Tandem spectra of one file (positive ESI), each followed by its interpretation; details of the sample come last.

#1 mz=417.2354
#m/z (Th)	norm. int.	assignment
100.1102	8	C6H14N+
102.0662	13
124.0796	18
127.1464	12	C9H19+
133.0854	100
134.0883	7
144.0765	74
146.0920	7
147.1132	6	C6H15N2O2+
149.0221	53	C8H5O3+
155.0988	12
166.0895	68
177.1126	44
188.1023	28
210.1156	16
221.1381	16
415.1864	7
417.2298	6
ID: Likely formula C23H32N2O5 ([M+H]+, ion C23H33N2O5+). This scan alone may not settle the call. RT 337 s.

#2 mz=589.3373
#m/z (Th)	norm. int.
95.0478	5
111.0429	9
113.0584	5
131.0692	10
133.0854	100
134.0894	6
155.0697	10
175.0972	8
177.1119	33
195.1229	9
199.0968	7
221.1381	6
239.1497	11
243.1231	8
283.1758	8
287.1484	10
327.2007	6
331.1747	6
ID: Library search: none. Candidate ion formulas, none certain: C33H49O9+ 0.11. RT 342 s.

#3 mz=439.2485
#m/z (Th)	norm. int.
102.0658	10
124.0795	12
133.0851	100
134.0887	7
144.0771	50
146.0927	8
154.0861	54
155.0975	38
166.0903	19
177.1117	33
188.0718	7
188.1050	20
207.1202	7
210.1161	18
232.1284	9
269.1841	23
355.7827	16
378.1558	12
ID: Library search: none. Formula: undetermined. RT 343 s.

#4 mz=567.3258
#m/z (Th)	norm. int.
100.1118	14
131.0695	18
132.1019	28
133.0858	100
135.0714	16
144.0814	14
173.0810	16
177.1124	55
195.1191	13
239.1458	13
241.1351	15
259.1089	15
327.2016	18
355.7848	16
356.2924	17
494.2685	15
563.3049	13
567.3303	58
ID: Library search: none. Formula: undetermined. Small ions: 100.1118 C6H14N+. RT 345 s.

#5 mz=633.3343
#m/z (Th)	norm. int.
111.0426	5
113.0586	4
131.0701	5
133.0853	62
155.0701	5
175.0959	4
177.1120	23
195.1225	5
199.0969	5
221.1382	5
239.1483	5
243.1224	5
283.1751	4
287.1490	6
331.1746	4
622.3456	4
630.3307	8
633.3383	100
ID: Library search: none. Candidate ion formulas, none certain: C38H49O8+ 0.08. RT 347 s.

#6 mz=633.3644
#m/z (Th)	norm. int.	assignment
111.0429	8	C6H7O2+
113.0594	5	C6H9O2+
131.0703	5
133.0854	100
134.0880	9
155.0701	7	C8H11O3+
175.0966	6	C8H15O4+
177.1122	50
195.1214	11	C8H19O5+
199.0965	6	C10H15O4+
221.1392	8
239.1484	14	C10H23O6+
283.1758	10	C12H27O7+
287.1492	7	C14H23O6+
327.1999	8	C14H31O8+
331.1743	6	C16H27O7+
371.2276	6	C16H35O9+
415.2540	7	C18H39O10+
ID: Ion formula probably C28H57O15+. This scan alone may not settle the call. RT 352 s.
Structure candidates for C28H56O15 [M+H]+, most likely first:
  COC(=O)CCOCCOCCOCCOCCOCCOCCOCCOCCOCCOCCOCCOCCO (0.27)
  CC(=O)OCCOCCOCCOCCOCCOCCOCCOCCOCCOCCOCCOCCOCCO (0.07)
  not listed (0.66)

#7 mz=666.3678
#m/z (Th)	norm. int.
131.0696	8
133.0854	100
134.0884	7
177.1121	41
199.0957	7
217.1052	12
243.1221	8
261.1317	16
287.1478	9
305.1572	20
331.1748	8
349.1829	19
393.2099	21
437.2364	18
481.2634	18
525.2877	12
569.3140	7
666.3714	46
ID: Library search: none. Candidate ion formulas, none certain: C31H56NO14+ 0.16. RT 353 s.

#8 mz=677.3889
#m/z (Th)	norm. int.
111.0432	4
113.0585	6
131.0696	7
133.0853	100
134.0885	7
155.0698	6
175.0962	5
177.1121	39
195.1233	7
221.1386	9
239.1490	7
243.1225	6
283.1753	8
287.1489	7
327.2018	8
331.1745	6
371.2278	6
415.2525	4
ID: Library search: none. Candidate ion formulas, none certain: C37H57O11+ 0.15. RT 357 s.

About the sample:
Species: Photorhabdus or Xenorhabdus
Acquired on: impact
Preparation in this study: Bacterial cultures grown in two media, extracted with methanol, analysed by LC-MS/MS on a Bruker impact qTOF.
Extract: methanol
Material: bacterial culture extract
Method: Bruker impact qTOF LC-MS/MS
Study: PhotoXeno Thai screen
Tags: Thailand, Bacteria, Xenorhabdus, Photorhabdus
